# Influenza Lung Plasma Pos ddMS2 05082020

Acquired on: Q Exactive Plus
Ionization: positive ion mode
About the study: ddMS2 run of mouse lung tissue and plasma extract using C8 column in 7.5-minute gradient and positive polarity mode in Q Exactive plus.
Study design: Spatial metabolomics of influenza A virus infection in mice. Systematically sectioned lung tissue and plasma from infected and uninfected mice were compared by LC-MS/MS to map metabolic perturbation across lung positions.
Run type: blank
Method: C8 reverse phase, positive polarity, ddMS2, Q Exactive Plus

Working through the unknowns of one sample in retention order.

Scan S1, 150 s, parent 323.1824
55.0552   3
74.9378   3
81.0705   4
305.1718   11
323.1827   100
Ion formula probably C16H28NaO5+. This scan alone may not settle the call.

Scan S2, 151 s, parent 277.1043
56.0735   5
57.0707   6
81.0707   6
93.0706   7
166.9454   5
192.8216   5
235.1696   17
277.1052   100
Ion formula probably C13H18NaO5+. This ion alone may not settle the call.

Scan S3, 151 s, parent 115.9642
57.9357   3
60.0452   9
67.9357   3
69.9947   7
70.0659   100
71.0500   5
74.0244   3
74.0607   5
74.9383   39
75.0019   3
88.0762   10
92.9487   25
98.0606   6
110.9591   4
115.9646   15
No confident match or formula.

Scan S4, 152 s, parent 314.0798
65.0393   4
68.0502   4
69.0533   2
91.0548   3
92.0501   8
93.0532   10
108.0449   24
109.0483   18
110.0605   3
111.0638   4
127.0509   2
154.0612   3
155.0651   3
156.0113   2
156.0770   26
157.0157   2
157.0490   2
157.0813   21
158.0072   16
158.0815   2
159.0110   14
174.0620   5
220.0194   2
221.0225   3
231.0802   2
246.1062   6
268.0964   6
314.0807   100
By mass alone: 156.0770 C6H10N3O2+, 127.0509 C5H7N2O2+, 110.0605 C6H8NO+, 108.0449 C6H6NO+, 92.0501 C6H6N+, 91.0548 C7H7+, 68.0502 C4H6N+, 65.0393 C5H5+.

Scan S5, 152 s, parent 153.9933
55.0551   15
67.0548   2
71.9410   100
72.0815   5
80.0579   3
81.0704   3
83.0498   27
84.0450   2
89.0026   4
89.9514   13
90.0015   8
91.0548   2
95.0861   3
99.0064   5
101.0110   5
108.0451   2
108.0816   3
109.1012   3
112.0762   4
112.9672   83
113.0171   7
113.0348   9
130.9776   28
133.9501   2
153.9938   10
Reads as inorganic or metal-containing ion. This scan alone may not settle the call.

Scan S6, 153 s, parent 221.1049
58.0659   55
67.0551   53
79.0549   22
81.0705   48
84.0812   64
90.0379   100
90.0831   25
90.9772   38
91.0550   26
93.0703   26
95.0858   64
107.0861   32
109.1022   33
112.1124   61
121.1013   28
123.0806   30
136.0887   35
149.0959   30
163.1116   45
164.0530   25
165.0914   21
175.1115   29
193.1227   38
By mass alone: 112.1124 C7H14N+, 109.1022 C8H13+, 95.0858 C7H11+, 93.0703 C7H9+, 91.0550 C7H7+, 84.0812 C5H10N+, 81.0705 C6H9+, 79.0549 C6H7+, 67.0551 C5H7+, 58.0659 C3H8N+. Often a marker: 91.0550 (benzyl or tropylium), 84.0812 (lysine or pipecolate immonium); isomers are possible.

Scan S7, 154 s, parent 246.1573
57.0707   38 <C4H9+>
58.0660   3
62.0607   4
70.0659   61 <C4H8N+>
71.0862   6 <C5H11+>
85.1018   6 <C6H13+>
88.0763   100 <C4H10NO+>
102.0919   29 <C5H12NO+>
106.0867   49
178.1208   9 <C9H17NNaO+ (loss of C3H4N2)>
202.2171   8
205.1316   70 <C10H18N2NaO+ (loss of C2H3N)>
228.2326   45
Ion formula probably C12H21N3NaO+. This ion alone may not settle the call.

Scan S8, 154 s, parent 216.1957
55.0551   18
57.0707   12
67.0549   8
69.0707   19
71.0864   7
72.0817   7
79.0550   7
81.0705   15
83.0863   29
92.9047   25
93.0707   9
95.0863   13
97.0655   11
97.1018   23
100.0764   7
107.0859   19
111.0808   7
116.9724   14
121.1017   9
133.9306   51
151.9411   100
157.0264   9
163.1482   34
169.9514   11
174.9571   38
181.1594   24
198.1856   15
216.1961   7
The ion is C12H26NO2+. Much of the strong signal is not assigned to this ion.

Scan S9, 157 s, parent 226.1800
55.0551   24 <C4H7+>
57.0707   12 <C4H9+>
67.0551   16 <C5H7+>
69.0706   22 <C5H9+>
79.0549   10 <C6H7+>
81.0706   29 <C6H9+>
83.0862   31 <C6H11+>
93.0705   12 <C7H9+>
95.0862   24 <C7H11+>
97.1017   16 <C7H13+>
107.0861   16 <C8H11+>
114.9569   15
115.9646   10
116.9724   21
117.9802   16
121.1017   13 <C9H13+>
124.1123   8 <C8H14N+>
127.0127   48
161.9700   24
163.1485   24 <C12H19+ (loss of CH5NO2)>
180.1750   42 <C12H22N+ (loss of CH2O2)>
181.0598   17
181.1589   10 <C12H21O+ (loss of CH3NO)>
184.9860   10
198.1858   9 <C12H24NO+ (loss of CO)>
208.1702   11 <C13H22NO+ (loss of H2O)>
209.0546   32
226.1805   100 <C13H24NO2+ precursor>
The ion is C13H24NO2+.

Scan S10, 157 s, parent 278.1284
91.0548   5 <C7H7+ benzyl/tropylium>
105.0704   2 <C8H9+>
107.0494   2 <C7H7O+>
115.0547   3 <C9H7+>
117.0702   1 <C9H9+>
132.0447   10 <C8H6NO+>
133.0526   4 <C8H7NO+•>
134.0603   2 <C8H8NO+>
146.0602   5 <C9H8NO+>
160.0631   2
173.0713   15 <C10H9N2O+>
183.0557   1
191.0859   1
200.0822   36 <C11H10N3O+ from *Cc1nc(-c2ccc(O)cc2)cnc1N>
233.1327   2
261.1031   2 <C17H13N2O+ (loss of NH3)>
278.1290   100 <C17H16N3O+ precursor>
Likely Coelenteramine, Nc1ncc(-c2ccc(O)cc2)nc1Cc1ccccc1 (C17H15N3O, [M+H]+). Likely class: Phenols.
Chance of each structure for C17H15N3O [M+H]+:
- 0.74 Coelenteramine, Nc1ncc(-c2ccc(O)cc2)nc1Cc1ccccc1
- 0.26 other

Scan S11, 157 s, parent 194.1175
58.0660   22 <C3H8N+>
102.9491   2
107.0497   12 <C7H7O+ (loss of C4H9NO)>
125.9645   3
135.0444   81 <C8H7O2+ (loss of C3H9N)>
138.0553   2
149.0599   2
152.1071   2
179.9938   2
194.1180   100 <C11H16NO2+ precursor>
Likely formula C11H16NO2 ([M]+, ion C11H16NO2+).
Chance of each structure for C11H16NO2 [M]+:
- 0.57 (4-carboxyphenyl)methyl-trimethylazanium, C[N+](C)(C)Cc1ccc(C(=O)O)cc1
- 0.06 (3-carboxyphenyl)methyl-trimethylazanium, C[N+](C)(C)Cc1cccc(C(=O)O)c1
- 0.37 other

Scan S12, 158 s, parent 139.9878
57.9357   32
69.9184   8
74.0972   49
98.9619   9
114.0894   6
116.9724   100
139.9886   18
Reads as inorganic or metal-containing ion. This scan alone may not settle the call.

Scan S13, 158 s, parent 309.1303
55.0552   1 <C4H7+>
59.0502   3 <C3H7O+>
81.0706   3 <C6H9+>
91.0550   1 <C7H7+>
121.1017   3 <C9H13+>
132.1270   1
149.0968   2 <C10H13O+>
159.1186   1 <C12H15+>
249.1107   3 <C12H18NaO4+ (loss of C2H4O2)>
273.1497   1
278.9883   1
309.1316   100 <C14H22NaO6+ precursor>
Ion formula probably C14H22NaO6+.
Chance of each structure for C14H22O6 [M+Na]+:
- 0.09 CCCCC(OC(C)=O)C(O)C(O)C1CC=CC(=O)O1
- 0.04 COC(=O)C(=CCCCCCOC(C)=O)C(C)C(=O)O (in silico)
- 0.03 CCCC(CC=C(C(=O)O)C(C)C(=O)OC)OC(C)=O (in silico)
- 0.84 other

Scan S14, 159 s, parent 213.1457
55.0549   10 <C4H7+>
57.0706   8 <C4H9+>
67.0549   9 <C5H7+>
69.0704   10 <C5H9+>
71.0134   8
71.0497   7 <C4H7O+>
79.0547   8 <C6H7+>
81.0703   8 <C6H9+>
83.0859   10 <C6H11+>
85.0653   6 <C5H9O+>
88.0764   30
93.0702   12 <C7H9+>
95.0857   12 <C7H11+>
97.0651   5 <C6H9O+>
97.1017   7 <C7H13+>
107.0855   6 <C8H11+>
109.1012   9 <C8H13+>
111.0805   7 <C7H11O+>
119.0859   7
121.1017   13 <C9H13+ (loss of CH9NaO3)>
130.9329   6
135.1168   6 <C10H15+ (loss of H7NaO3)>
137.0957   10
148.9441   6
149.1322   7
177.1272   9
195.1386   16
213.1458   100 <C10H22NaO3+ precursor>
Ion formula probably C10H22NaO3+. This ion alone may not settle the call.

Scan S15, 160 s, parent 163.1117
79.0549   10 <C6H7+ (loss of C5H8O)>
80.9309   5
80.9457   11
81.0705   4
91.0547   6 <C7H7+ (loss of C4H8O)>
93.0705   7 <C7H9+ (loss of C4H6O)>
95.0495   3
95.0861   3
98.9563   4
105.0340   100 <C7H5O+ (loss of C4H10)>
105.0702   10 <C8H9+ (loss of C3H6O)>
107.0495   4
107.0859   8 <C8H11+ (loss of C3H4O)>
115.0546   5 <C9H7+ (loss of C2H8O)>
116.9665   24
117.0703   28 <C9H9+ (loss of C2H6O)>
119.0860   9 <C9H11+ (loss of C2H4O)>
121.0654   3
121.9573   7
122.0189   3
123.0807   18 <C8H11O+ (loss of C3H4)>
135.0808   10 <C9H11O+ (loss of C2H4)>
135.1171   10 <C10H15+ (loss of CO)>
139.9825   56
140.0301   26
145.0651   29
148.0885   5
163.1119   90 <C11H15O+ precursor>
Ion formula probably C11H15O+.
